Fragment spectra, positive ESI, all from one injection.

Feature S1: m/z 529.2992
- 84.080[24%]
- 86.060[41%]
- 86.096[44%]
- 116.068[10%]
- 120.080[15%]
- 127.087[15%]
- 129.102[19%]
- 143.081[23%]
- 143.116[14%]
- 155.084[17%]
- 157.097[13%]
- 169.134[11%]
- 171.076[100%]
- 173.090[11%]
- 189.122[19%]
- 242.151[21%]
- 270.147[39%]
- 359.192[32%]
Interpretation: Small ions: 171.076 C7H11N2O3+, 143.081 C6H11N2O2+, 86.096 C5H12N+, 86.060 C4H8NO+, 84.080 C5H10N+. Possible markers: 86.096 (leucine or isoleucine immonium), 84.080 (lysine or pipecolate immonium). It comes off at 2.4 min.

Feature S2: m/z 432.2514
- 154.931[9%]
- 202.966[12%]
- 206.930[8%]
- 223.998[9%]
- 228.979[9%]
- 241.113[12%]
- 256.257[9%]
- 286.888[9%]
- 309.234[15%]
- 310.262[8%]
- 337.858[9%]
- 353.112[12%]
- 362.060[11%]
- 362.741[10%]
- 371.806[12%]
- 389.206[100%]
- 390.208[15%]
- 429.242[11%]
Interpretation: Ion formula probably C19H40NNaO6P+. Another ion of the same compound would help confirm this. Confidence 0.60. It comes off at 5.7 min.

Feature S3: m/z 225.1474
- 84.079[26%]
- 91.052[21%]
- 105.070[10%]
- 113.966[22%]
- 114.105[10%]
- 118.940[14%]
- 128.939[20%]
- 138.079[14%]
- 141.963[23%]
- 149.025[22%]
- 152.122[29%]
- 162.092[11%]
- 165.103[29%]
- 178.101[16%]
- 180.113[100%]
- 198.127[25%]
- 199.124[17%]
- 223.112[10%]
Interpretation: Small ions: 105.070 C8H9+. It comes off at 1.6 min.

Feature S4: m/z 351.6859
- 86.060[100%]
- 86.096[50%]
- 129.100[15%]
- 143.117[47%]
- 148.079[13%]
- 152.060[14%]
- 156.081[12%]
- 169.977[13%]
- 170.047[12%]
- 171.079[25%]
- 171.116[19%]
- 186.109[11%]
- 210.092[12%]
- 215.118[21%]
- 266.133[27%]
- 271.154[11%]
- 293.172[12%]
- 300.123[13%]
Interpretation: Small ions: 86.096 C5H12N+, 86.060 C4H8NO+. Possible markers: 86.096 (leucine or isoleucine immonium). It comes off at 1.8 min.

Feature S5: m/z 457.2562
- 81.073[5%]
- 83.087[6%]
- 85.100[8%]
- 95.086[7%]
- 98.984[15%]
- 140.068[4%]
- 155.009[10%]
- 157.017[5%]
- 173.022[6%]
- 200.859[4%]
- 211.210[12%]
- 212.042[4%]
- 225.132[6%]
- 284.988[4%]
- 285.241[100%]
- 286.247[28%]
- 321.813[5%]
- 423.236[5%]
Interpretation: Probably LPG 14:0, C20H41O9P, as [M+H]+. This scan alone may not settle the call. Confidence 0.76. It comes off at 6.3 min.

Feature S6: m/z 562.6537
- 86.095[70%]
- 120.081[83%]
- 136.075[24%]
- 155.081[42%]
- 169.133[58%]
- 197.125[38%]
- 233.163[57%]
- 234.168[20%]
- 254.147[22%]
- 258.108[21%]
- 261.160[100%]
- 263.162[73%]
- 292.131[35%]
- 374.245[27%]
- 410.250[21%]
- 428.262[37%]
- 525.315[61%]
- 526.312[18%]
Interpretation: Small ions: 169.133 C9H17N2O+, 120.081 C8H10N+, 86.095 C5H12N+. Possible markers: 120.081 (phenylalanine immonium), 86.095 (leucine or isoleucine immonium). It comes off at 2.9 min.

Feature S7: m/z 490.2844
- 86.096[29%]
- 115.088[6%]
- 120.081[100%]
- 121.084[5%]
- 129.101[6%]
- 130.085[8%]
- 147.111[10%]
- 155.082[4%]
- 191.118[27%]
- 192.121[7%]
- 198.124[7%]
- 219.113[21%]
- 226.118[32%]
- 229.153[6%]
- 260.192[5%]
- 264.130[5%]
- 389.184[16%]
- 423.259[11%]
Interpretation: Small ions: 120.081 C8H10N+, 86.096 C5H12N+. Possible markers: 120.081 (phenylalanine immonium), 86.096 (leucine or isoleucine immonium). It comes off at 2.7 min.

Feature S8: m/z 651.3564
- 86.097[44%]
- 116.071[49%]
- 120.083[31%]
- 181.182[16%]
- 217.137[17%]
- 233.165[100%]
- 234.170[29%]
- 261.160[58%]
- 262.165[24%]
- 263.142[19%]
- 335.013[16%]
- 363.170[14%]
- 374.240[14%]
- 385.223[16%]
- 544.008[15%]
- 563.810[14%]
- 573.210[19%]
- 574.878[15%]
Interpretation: Small ions: 116.071 C5H10NO2+, 86.097 C5H12N+. Possible markers: 86.097 (leucine or isoleucine immonium). It comes off at 3.3 min.

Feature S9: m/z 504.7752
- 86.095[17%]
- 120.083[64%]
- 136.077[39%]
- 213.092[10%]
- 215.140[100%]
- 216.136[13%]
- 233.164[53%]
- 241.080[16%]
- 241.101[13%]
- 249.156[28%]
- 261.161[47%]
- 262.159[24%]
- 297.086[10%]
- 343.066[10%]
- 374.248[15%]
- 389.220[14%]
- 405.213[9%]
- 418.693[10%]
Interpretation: No confident match or formula. It comes off at 3.0 min.

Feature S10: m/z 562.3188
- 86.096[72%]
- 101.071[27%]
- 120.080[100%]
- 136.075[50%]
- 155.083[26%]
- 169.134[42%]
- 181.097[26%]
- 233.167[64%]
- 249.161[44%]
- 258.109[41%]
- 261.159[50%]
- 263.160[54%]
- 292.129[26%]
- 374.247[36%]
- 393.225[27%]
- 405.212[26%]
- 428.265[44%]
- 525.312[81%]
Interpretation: Small ions: 169.134 C9H17N2O+, 120.080 C8H10N+, 101.071 C4H9N2O+, 86.096 C5H12N+. Possible markers: 120.080 (phenylalanine immonium), 86.096 (leucine or isoleucine immonium). It comes off at 3.0 min.

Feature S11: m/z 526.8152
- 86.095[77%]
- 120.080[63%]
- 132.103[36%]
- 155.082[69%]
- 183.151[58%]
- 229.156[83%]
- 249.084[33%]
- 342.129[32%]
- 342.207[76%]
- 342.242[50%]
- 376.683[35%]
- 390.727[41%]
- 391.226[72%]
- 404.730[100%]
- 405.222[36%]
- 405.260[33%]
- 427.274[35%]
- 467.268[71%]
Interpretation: Small ions: 120.080 C8H10N+. Possible markers: 120.080 (phenylalanine immonium). It comes off at 2.9 min.

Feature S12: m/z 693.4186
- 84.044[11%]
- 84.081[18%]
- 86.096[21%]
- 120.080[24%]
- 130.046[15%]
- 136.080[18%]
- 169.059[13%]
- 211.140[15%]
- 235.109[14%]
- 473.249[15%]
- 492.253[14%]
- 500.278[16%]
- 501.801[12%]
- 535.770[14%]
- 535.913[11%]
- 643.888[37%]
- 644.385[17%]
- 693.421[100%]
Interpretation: Small ions: 169.059 C7H9N2O3+, 120.080 C8H10N+, 86.096 C5H12N+, 84.081 C5H10N+, 84.044 C4H6NO+. Possible markers: 120.080 (phenylalanine immonium), 86.096 (leucine or isoleucine immonium), 84.081 (lysine or pipecolate immonium). It comes off at 3.2 min.

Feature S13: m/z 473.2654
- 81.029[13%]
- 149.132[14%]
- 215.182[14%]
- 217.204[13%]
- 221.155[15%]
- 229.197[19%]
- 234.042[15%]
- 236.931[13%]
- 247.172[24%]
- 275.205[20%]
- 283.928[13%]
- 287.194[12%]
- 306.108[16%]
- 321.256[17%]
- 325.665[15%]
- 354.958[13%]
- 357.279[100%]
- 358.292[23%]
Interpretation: Small ions: 149.132 C11H17+. It comes off at 4.7 min.

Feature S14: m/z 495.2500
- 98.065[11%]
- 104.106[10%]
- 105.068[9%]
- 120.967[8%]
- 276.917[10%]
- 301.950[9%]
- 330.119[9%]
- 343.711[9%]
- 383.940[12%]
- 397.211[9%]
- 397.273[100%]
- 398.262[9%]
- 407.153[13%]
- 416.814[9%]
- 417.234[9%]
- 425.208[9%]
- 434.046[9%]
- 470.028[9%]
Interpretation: Mass differences fit H3PO4 to 397.273. Small ions: 104.106 C5H14NO+. It comes off at 4.8 min.

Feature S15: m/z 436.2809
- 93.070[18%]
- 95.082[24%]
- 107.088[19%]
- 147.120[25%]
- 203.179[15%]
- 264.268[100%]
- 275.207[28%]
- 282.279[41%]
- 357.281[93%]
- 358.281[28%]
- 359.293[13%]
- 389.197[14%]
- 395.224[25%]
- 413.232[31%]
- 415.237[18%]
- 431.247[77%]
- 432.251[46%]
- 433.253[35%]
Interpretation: Ion formula probably C21H43NO6P+. This scan alone may not settle the call. It comes off at 6.0 min.

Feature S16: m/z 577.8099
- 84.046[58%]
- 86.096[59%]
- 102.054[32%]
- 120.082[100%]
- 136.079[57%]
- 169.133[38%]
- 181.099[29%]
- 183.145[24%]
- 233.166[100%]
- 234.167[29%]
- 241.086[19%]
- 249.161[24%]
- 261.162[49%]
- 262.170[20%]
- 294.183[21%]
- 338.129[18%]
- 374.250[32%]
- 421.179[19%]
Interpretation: Small ions: 102.054 C4H8NO2+, 86.096 C5H12N+. Possible markers: 86.096 (leucine or isoleucine immonium). It comes off at 3.8 min.

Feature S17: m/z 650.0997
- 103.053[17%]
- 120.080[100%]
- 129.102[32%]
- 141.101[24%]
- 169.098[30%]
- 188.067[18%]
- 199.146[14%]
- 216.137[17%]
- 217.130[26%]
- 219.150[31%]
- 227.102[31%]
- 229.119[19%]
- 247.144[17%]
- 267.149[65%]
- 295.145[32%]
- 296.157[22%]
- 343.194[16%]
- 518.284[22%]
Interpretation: Small ions: 129.102 C6H13N2O+, 120.080 C8H10N+, 103.053 C8H7+. Possible markers: 120.080 (phenylalanine immonium). It comes off at 2.9 min.

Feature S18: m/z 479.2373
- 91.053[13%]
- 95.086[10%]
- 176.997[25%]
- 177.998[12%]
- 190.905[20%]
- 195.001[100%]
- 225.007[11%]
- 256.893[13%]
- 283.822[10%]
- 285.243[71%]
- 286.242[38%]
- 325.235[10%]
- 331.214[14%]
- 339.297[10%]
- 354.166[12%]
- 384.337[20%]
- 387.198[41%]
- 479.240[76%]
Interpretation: Tentatively the lipid LPG 14:0 (C20H41O9P, [M+Na]+). Another ion of the same compound would help confirm this. Confidence 0.68. It comes off at 6.3 min.

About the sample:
Sample origin: Fusobacterium ulcerans
Mass spectrometer: maXis
Preparation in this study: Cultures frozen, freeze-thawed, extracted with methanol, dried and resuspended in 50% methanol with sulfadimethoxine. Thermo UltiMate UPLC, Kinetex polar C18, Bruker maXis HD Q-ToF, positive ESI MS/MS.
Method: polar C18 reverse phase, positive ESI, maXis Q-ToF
Strain: Fusobacterium ulcerans, 12_1B
Time: 72 h anaerobic incubation
Medium: fecal culture medium with bile salts
Extract: methanol
Material: bacterial culture
Data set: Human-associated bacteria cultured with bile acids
